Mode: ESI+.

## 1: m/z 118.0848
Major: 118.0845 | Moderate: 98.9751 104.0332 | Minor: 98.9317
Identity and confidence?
Tentative composition C5H12NO2+. This scan alone may not settle the call. Observed at 4.5 min.

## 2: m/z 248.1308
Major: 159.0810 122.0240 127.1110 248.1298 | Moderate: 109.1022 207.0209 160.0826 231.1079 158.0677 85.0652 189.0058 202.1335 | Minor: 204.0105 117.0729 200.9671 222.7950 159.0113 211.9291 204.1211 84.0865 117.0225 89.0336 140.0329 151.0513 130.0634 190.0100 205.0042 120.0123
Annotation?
Tentative composition C11H22NO3S+. This scan alone may not settle the call. Observed at 4.5 min.

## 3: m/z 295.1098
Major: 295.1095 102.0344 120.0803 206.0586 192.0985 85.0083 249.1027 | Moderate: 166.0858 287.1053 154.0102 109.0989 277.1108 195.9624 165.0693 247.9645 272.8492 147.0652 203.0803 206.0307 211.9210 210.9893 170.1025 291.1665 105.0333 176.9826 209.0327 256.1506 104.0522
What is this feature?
Tentative composition C14H19N2O3S+. This scan alone may not settle the call. Observed at 4.5 min.

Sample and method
Organism or sample type: Mus musculus
Instrument: maXis
Sample: health: autism spectrum disorder model
Study: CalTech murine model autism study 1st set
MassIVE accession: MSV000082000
